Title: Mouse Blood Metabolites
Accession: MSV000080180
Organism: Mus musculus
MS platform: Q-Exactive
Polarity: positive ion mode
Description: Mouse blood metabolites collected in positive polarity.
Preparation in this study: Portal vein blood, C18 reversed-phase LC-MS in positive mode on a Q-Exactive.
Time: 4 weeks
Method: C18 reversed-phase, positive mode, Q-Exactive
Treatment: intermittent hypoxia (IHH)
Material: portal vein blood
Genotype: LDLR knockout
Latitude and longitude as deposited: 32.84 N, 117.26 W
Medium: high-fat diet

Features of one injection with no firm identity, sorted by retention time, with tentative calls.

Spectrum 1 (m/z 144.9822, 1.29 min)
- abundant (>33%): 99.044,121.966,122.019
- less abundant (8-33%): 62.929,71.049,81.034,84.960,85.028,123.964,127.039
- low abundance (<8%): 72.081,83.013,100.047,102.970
Reads as inorganic or metal-containing ion. A better scan would help confirm this. (p = 0.78)

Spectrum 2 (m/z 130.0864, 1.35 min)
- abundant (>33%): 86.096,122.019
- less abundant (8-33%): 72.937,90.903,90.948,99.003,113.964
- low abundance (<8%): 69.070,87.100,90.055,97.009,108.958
Ion C6H12NO2+, likely [M+H]+ of C6H11NO2; structure open. Some main peaks are unassigned, so the spectrum may be mixed.

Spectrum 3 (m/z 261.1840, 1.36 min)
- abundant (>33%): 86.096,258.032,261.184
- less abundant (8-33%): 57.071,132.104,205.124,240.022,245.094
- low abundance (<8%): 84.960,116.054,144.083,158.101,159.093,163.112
Low-mass fragments fit 86.096 C5H12N+, 57.071 C4H9+. No formula scored well. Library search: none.

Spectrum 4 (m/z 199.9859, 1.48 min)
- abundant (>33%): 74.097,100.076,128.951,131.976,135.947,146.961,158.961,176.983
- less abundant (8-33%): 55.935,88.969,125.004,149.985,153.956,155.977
No formula scored well. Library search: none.

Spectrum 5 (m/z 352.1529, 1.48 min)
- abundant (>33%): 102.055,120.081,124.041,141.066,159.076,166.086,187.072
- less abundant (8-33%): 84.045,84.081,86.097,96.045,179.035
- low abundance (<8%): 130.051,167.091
[M+H]+ of C16H21N3O6; a weak lead is Gly-Glu-Phe, NCC(=O)NC(CCC(=O)O)C(=O)NC(Cc1ccccc1)C(=O)O or something close to it. (p = 0.68).
Peak assignments: 84.045 C4H6NO+; 84.081 C5H10N+; 86.097 C5H12N+; 96.045 C5H6NO+; 102.055 C4H8NO2+; 120.081 C8H10N+; 130.051 C5H8NO3+; 141.066 C6H9N2O2+; 159.076 C6H11N2O3+; 166.086 C9H12NO2+; 179.035 C9H7O4+; 187.072 C7H11N2O4+
Chance of each structure for C16H21N3O6 [M+H]+: Gly-Glu-Phe, NCC(=O)NC(CCC(=O)O)C(=O)NC(Cc1ccccc1)C(=O)O (0.68); Glu-Gly-Phe, NC(CCC(=O)O)C(=O)NCC(=O)NC(Cc1ccccc1)C(=O)O (0.04); not listed (0.28)

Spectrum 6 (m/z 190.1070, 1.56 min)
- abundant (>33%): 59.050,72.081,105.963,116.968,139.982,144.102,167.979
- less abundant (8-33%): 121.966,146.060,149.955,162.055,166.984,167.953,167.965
Composition C8H16NO4+; not identified further. Some main peaks are unassigned, so the spectrum may be mixed.

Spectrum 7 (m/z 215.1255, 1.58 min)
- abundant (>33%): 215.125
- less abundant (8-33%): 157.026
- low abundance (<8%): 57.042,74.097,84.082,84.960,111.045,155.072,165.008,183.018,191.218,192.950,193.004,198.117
Low-mass fragments fit 74.097 C4H12N+. No formula scored well. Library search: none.

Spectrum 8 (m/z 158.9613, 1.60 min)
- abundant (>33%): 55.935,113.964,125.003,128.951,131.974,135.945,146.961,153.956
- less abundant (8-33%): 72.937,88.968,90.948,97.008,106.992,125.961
Reads as inorganic or metal-containing ion. (p = 0.80)

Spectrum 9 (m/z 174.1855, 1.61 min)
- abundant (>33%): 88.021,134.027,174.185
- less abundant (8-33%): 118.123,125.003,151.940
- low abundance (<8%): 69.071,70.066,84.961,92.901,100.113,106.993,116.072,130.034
Composition C10H24NO+; not identified further. Some main peaks are unassigned, so the spectrum may be mixed.

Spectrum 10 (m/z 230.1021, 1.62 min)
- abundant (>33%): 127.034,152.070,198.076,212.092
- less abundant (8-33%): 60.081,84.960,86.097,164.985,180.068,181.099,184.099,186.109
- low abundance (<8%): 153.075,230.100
Ion C10H16NO5+, likely [M+H]+ of C10H15NO5; structure open. (p = 0.90).
Peak assignments: 60.081 C3H10N+; 86.097 C5H12N+; 152.070 C8H10NO2+ (C2H6O3 lost); 198.076 C9H12NO4+ (CH4O lost); 212.092 C10H14NO4+ (H2O lost); 230.100 C10H16NO5+ (precursor)

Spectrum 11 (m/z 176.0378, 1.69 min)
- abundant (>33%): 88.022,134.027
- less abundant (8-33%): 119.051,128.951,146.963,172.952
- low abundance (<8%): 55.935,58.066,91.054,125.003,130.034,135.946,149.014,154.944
Likely CC(=O)N1CSCC1C(=O)O (C6H9NO3S, [M+H]+). Likely class: Carboxylic acids and derivatives. (p = 0.71).
Peak assignments: 58.066 C3H8N+; 88.022 C3H6NS+ (C3H4O3 lost); 134.027 C4H8NO2S+ (C2H2O lost)
Chance of each structure for C6H9NO3S [M+H]+: CC(=O)N1CSCC1C(=O)O (0.71); not listed (0.29)

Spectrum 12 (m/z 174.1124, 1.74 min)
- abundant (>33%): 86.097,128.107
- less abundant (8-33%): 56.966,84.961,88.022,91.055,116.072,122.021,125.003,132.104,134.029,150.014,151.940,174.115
[M+H]+ of C8H15NO3; a weak lead is N-acetyl-l-leucine, CC(=O)NC(CC(C)C)C(=O)O or something close to it. Some main peaks are unassigned, so the spectrum may be mixed.

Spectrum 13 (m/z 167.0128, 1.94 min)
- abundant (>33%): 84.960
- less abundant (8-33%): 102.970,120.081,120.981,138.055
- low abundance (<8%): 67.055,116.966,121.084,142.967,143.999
Probably not a sample metabolite as such: calcium adduct ion, CaC5H7N2O2+. (p = 0.86)

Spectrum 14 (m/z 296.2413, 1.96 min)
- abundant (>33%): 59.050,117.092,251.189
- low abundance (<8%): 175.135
Ion formula probably C14H34NO5+. A better scan would help confirm this. (p = 0.71).
Peak assignments: 59.050 C3H7O+
Chance of each structure for C14H30O5 [M+NH4]+: CCOCC(C)OCC(C)OCC(C)OCC(C)O (0.25); 2-[2-[2-(2-ethoxypropoxy)propoxy]propoxy]propan-1-ol, CCOC(C)COC(C)COC(C)COC(C)CO (0.15); not listed (0.60)

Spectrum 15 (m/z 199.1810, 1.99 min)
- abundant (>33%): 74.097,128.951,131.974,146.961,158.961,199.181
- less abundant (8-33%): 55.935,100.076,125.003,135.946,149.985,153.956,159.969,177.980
Ion C11H23N2O+, likely [M+H]+ of C11H22N2O; structure open. Some main peaks are unassigned, so the spectrum may be mixed.

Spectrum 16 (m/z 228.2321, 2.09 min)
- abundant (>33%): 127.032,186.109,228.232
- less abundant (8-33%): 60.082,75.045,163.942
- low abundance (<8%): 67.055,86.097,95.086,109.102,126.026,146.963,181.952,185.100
Composition C14H30NO+; not identified further. A better scan would help confirm this.

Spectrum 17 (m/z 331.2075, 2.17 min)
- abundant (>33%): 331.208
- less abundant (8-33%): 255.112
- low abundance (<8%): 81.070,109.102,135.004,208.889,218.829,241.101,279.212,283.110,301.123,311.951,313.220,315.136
Ion formula probably C15H32NaO6+. This ion alone may not settle the call.

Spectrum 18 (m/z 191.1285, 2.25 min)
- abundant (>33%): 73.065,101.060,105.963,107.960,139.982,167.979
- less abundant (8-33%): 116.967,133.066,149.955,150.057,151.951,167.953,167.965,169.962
Ion formula probably C9H19O4+. The call may need more than this one scan. Some main peaks are unassigned, so the spectrum may be mixed.

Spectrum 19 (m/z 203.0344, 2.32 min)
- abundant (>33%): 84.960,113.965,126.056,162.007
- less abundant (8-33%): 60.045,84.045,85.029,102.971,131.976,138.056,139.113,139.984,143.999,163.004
Probably not a sample metabolite as such: calcium adduct ion, CaC6H10N3ONa+. (p = 0.55)

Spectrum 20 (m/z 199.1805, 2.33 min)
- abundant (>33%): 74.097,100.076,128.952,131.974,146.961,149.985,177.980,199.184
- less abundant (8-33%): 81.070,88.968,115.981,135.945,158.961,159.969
Ion C11H23N2O+, likely [M+H]+ of C11H22N2O; structure open. Some main peaks are unassigned, so the spectrum may be mixed.

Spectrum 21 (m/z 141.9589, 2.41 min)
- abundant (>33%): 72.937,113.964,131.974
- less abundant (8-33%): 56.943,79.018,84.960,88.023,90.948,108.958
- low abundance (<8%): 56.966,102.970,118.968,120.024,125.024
Probably not a sample metabolite as such: iron adduct ion, FeC3H4NO2+. (p = 0.97)

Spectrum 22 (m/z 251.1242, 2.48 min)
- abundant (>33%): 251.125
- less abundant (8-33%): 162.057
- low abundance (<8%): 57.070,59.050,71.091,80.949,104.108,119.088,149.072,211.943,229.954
Composition C12H20NaO4+; not identified further. This ion alone may not settle the call.

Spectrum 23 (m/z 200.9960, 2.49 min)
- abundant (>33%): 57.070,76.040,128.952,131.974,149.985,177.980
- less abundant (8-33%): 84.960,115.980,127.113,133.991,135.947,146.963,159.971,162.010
Reads as inorganic or metal-containing ion. (p = 0.80)

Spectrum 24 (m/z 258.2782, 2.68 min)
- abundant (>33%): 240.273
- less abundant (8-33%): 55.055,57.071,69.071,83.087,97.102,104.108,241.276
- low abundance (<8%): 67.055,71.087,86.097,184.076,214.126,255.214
Ion C16H36NO+, likely [M+H]+ of C16H35NO; structure open.

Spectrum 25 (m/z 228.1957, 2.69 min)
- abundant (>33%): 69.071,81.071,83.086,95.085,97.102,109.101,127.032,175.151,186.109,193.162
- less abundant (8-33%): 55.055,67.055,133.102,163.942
Low-mass fragments fit 109.101 C8H13+, 97.102 C7H13+, 95.085 C7H11+, 83.086 C6H11+, 81.071 C6H9+, 69.071 C5H9+, 67.055 C5H7+, 55.055 C4H7+. No formula scored well. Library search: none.

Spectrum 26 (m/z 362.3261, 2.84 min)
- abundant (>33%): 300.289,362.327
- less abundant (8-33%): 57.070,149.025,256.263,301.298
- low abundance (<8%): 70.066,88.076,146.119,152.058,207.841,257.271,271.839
Ion formula probably C20H44NO4+. (p = 0.66).
Peak assignments: 57.070 C4H9+; 70.066 C4H8N+; 88.076 C4H10NO+; 256.263 C16H34NO+; 300.289 C18H38NO2+ (C2H6O2 lost); 362.327 C20H44NO4+ (precursor)
Chance of each structure for C20H43NO4 [M+H]+: CCCCCCCCCCCCN(CCOCCO)CCOCCO (0.42); not listed (0.58)

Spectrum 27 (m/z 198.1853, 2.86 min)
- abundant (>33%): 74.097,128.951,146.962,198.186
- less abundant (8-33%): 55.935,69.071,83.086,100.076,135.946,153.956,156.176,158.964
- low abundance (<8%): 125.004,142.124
Ion C12H24NO+, likely [M+H]+ of C12H23NO; structure open. (p = 0.76).
Peak assignments: 69.071 C5H9+; 74.097 C4H12N+; 83.086 C6H11+; 100.076 C5H10NO+ (C7H14 lost); 198.186 C12H24NO+ (precursor)

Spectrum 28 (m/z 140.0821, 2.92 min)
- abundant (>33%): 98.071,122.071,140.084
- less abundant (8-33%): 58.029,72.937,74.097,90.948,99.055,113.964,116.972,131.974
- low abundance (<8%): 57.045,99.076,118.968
Mass differences fit H2O to 122.071, C2H2O to 98.071. Low-mass fragments fit 99.055 C4H7N2O+, 74.097 C4H12N+, 58.029 C2H4NO+, 57.045 C2H5N2+. No formula scored well. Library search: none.

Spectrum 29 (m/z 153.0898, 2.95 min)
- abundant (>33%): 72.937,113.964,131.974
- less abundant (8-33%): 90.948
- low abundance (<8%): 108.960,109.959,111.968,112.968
Ion formula probably C9H13O2+. A better scan would help confirm this. Some main peaks are unassigned, so the spectrum may be mixed.
